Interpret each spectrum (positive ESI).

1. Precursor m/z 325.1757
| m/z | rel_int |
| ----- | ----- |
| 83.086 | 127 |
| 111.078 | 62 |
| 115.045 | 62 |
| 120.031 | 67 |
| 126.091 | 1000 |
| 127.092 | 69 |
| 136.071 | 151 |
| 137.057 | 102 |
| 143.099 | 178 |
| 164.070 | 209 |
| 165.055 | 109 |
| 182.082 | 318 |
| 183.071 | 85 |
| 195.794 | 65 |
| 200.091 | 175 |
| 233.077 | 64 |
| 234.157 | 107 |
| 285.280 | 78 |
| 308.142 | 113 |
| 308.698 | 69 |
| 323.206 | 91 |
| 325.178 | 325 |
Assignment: Ion formula probably C16H25N2O5+. This scan alone may not settle the call. Estimated probability 0.74. RT 2.8 min.
Fragment ions: 325.178 C16H25N2O5+ precursor; 200.091 C9H14NO4+; 164.070 C9H10NO2+; 126.091 C7H12NO+

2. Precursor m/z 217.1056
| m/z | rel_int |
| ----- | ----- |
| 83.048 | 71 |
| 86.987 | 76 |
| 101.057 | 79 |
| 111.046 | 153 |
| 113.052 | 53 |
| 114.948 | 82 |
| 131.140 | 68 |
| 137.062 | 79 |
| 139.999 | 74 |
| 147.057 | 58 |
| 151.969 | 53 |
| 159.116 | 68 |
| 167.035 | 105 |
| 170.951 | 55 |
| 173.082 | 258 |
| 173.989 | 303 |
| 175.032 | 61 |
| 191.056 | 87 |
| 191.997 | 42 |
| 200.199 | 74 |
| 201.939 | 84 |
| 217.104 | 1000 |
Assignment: Ion formula probably C9H14N4NaO+. This scan alone may not settle the call. RT 2.8 min.

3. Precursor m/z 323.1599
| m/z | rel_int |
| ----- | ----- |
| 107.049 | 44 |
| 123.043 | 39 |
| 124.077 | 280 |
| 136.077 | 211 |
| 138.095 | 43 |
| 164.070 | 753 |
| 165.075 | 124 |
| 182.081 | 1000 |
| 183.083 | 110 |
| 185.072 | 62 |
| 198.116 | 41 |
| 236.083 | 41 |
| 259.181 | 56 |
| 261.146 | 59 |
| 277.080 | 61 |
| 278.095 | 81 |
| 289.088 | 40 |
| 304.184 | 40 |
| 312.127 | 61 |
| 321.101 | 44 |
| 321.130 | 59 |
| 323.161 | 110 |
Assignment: Likely formula C16H22N2O5 ([M+H]+, ion C16H23N2O5+). This scan alone may not settle the call. Estimated probability 0.72. RT 2.7 min.
Fragment ions: 323.161 C16H23N2O5+ precursor; 182.081 C9H12NO3+; 164.070 C9H10NO2+; 107.049 C7H7O+

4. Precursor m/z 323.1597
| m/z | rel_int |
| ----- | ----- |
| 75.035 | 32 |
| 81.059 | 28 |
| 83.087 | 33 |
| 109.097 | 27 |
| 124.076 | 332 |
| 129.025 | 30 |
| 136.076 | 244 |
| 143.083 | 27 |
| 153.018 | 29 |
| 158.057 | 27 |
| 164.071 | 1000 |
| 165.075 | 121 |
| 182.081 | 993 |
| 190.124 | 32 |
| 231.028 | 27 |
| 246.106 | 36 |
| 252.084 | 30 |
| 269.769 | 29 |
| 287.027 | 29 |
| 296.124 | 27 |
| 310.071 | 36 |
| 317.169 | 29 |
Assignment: Likely formula C16H22N2O5 ([M+H]+, ion C16H23N2O5+). This scan alone may not settle the call. Estimated probability 0.74. RT 2.7 min.
Fragment ions: 182.081 C9H12NO3+; 136.076 C8H10NO+; 124.076 C7H10NO+

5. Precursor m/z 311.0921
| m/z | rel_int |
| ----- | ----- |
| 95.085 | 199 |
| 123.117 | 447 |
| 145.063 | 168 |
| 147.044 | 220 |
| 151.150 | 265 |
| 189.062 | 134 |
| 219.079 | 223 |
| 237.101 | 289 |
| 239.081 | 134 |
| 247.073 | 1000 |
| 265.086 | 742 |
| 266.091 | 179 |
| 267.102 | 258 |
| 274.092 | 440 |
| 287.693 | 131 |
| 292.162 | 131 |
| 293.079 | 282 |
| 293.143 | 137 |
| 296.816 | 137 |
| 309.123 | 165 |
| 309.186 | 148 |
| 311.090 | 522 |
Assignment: Composition C18H15O5+; not identified further. This scan alone may not settle the call. RT 3.1 min.

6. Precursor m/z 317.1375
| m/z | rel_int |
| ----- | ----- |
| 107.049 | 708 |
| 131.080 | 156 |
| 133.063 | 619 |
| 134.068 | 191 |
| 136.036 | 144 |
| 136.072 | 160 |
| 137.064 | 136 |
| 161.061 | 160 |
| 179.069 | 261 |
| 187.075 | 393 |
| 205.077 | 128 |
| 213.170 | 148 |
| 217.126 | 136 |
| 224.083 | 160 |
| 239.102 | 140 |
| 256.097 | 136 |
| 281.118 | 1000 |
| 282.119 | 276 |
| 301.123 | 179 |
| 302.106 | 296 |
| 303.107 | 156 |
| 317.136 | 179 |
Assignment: Likely formula C18H20O5 ([M+H]+, ion C18H21O5+). RT 3.2 min.

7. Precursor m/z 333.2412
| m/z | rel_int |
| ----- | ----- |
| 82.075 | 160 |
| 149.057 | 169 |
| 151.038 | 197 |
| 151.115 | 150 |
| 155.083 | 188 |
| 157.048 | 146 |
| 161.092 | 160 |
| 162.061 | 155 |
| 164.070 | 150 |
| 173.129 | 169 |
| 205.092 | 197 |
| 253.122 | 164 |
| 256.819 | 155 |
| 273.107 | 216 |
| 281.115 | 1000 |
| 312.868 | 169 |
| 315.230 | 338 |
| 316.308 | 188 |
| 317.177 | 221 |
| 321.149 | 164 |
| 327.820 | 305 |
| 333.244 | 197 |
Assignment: Ion formula probably C21H33O3+. Much of the strong signal is not assigned to this ion. RT 3.2 min.

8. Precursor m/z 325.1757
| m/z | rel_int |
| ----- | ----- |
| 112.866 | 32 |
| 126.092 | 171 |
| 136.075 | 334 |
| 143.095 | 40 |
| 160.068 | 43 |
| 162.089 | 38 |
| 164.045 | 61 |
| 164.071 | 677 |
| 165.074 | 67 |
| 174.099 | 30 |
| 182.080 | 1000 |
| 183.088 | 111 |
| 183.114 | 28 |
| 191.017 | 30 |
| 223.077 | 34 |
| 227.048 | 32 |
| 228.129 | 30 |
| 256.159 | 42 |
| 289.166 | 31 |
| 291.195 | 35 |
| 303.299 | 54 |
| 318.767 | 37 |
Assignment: Ion formula probably C16H25N2O5+. This scan alone may not settle the call. Estimated probability 0.70. RT 3.0 min.
Fragment ions: 183.088 C9H13NO3+•; 182.080 C9H12NO3+; 136.075 C8H10NO+

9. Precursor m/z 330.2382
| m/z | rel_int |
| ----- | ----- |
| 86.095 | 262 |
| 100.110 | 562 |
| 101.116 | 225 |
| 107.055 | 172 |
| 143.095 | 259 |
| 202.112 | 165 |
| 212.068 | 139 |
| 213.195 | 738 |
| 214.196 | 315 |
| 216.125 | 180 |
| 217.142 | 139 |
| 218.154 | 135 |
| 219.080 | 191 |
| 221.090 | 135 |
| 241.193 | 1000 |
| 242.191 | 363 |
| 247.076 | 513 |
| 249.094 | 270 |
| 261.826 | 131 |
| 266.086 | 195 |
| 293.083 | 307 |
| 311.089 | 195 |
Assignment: Ion formula probably C16H32N3O4+. This scan alone may not settle the call. Much of the strong signal is not assigned to this ion. RT 3.1 min.

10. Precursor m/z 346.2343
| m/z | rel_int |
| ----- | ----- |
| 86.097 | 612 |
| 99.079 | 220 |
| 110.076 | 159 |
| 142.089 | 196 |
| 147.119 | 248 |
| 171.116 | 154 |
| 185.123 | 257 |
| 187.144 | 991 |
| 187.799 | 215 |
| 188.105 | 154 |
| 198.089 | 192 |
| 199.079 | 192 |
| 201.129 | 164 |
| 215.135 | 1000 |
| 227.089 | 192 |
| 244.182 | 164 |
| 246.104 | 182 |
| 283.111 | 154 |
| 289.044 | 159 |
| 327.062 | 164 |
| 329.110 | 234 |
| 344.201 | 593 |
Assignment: Ion formula probably C16H32N3O5+. This scan alone may not settle the call. Much of the strong signal is not assigned to this ion. RT 2.8 min.

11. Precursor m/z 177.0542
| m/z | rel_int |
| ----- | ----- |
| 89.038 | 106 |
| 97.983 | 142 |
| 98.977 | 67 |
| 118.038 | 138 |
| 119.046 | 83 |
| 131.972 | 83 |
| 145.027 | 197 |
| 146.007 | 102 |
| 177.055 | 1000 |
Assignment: Likely formula C10H8O3 ([M+H]+, ion C10H9O3+). RT 2.9 min.

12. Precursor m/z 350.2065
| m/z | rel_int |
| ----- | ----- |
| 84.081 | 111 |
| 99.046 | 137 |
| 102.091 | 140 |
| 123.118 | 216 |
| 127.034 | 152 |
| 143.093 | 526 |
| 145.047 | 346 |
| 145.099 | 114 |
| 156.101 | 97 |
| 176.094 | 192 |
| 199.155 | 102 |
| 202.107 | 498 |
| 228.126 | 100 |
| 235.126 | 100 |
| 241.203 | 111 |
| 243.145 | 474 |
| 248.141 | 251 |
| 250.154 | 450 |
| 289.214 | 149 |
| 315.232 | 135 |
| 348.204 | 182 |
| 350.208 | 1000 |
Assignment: Fragments with one fitting formula: 156.101 C8H14NO2+, 102.091 C5H12NO+, 84.081 C5H10N+. Often a marker: 84.081 (lysine or pipecolate immonium); isomers are possible. No formula scored well. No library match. RT 2.7 min.

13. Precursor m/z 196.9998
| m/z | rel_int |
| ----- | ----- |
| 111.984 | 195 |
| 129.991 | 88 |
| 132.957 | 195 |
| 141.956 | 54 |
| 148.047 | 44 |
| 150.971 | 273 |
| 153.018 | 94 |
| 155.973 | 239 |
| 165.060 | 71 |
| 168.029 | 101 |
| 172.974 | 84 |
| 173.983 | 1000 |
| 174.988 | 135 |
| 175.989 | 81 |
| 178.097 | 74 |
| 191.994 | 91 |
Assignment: Likely inorganic or metal-containing ion. Estimated probability 0.80. RT 3.0 min.

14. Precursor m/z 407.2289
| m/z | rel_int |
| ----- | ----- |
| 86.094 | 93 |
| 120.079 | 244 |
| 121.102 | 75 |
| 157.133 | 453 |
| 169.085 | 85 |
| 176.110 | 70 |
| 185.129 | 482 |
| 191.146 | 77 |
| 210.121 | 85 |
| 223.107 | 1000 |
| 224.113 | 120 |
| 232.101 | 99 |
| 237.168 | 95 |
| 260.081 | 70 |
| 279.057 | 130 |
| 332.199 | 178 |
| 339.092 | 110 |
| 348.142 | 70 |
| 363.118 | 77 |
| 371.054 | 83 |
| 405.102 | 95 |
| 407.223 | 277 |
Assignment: Likely formula C20H30N4O5 ([M+H]+, ion C20H31N4O5+). This scan alone may not settle the call. Estimated probability 0.92. RT 3.2 min.
Candidates for C20H30N4O5 [M+H]+, with the chance of each: CC(C)CC(NC(=O)C(C)N)C(=O)NC(Cc1ccccc1)C(=O)NCC(=O)O (in silico) (14%); CCC(C)C(NC(=O)C(C)N)C(=O)NC(Cc1ccccc1)C(=O)NCC(=O)O (in silico) (4%); not listed (82%)
Fragment ions: 407.223 C20H31N4O5+ precursor; 237.168 C11H25O5+; 223.107 C11H15N2O3+; 169.085 C9H13O3+; 157.133 C8H17N2O+

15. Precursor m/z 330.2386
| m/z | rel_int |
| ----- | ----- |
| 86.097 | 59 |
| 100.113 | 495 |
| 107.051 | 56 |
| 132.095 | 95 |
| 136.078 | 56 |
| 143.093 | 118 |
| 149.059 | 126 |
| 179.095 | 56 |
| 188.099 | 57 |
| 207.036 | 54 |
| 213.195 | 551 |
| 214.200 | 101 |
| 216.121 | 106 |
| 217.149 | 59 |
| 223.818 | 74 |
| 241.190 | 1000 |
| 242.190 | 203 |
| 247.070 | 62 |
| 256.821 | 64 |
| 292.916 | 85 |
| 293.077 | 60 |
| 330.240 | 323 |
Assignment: Likely formula C16H31N3O4 ([M+H]+, ion C16H32N3O4+). This scan alone may not settle the call. Estimated probability 0.76. RT 3.1 min.
Fragment ions: 330.240 C16H32N3O4+ precursor; 241.190 C13H25N2O2+; 216.121 C10H18NO4+; 213.195 C12H25N2O+; 149.059 C9H9O2+; 86.097 C5H12N+

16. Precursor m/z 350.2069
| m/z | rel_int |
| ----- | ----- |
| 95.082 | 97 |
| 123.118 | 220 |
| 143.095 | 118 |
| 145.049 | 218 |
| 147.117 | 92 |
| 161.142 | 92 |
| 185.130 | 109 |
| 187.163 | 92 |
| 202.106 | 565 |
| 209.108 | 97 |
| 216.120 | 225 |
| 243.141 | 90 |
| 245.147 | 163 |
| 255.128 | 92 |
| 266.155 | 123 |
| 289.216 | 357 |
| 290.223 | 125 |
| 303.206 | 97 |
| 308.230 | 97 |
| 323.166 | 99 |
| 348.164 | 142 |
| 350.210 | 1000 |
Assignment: Fragments with one fitting formula: 147.117 C11H15+, 145.049 C6H9O4+. No formula scored well. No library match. RT 2.7 min.

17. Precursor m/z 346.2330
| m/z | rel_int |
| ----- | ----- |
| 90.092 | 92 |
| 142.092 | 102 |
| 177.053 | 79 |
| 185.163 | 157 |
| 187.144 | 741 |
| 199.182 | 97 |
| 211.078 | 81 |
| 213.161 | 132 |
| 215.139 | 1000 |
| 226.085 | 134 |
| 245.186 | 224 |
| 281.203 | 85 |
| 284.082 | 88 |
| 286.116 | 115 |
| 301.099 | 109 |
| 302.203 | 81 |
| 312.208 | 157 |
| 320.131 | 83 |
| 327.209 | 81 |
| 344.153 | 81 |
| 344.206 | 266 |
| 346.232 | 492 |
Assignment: Ion formula probably C16H32N3O5+. This scan alone may not settle the call. RT 2.8 min.

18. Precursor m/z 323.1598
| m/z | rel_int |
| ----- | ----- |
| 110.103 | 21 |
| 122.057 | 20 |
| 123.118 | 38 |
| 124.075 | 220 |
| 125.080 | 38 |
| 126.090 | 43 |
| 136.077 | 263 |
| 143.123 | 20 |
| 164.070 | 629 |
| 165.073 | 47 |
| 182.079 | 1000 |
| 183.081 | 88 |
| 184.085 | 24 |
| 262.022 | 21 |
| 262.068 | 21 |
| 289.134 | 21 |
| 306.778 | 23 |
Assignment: Ion formula probably C16H23N2O5+. Estimated probability 0.51. RT 2.7 min.
Fragment ions: 182.079 C9H12NO3+; 164.070 C9H10NO2+; 126.090 C7H12NO+; 124.075 C7H10NO+

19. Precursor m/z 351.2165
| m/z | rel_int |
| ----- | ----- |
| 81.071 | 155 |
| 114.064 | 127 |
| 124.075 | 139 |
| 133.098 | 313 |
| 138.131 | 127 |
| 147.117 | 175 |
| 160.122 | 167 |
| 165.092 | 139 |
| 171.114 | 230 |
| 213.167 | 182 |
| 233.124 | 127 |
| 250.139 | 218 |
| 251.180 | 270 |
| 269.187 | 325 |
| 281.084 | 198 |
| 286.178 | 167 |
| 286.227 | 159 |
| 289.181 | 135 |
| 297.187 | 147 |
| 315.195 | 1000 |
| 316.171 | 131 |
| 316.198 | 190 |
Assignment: Ion formula probably C20H31O5+. Much of the strong signal is not assigned to this ion. RT 3.3 min.

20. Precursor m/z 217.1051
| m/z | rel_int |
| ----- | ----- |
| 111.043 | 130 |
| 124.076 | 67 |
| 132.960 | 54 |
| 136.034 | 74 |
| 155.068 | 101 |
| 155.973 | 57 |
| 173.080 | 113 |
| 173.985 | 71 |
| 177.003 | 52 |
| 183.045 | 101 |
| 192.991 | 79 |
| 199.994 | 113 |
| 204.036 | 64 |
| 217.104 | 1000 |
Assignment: Composition C9H14N4NaO+; not identified further. This scan alone may not settle the call. RT 2.7 min.

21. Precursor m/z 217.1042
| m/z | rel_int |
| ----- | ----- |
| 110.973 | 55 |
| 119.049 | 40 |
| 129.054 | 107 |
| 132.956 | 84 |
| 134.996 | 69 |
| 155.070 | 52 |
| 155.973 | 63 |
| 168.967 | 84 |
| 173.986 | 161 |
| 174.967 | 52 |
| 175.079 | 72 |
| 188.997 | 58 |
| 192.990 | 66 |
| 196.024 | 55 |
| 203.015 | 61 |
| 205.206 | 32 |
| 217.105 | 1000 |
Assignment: No formula scored well. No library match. RT 2.7 min.

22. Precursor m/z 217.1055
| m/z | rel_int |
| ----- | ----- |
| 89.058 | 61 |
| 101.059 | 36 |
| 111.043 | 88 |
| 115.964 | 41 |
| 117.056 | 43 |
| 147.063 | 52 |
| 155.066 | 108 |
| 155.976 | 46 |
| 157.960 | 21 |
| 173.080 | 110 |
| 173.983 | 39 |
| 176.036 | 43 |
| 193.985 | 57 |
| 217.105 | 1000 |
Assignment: Composition C9H14N4NaO+; not identified further. RT 2.8 min.

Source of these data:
Organism or sample type: Mus musculus
Mass spectrometer: maXis
Dataset: CalTech murine model autism study
Keywords: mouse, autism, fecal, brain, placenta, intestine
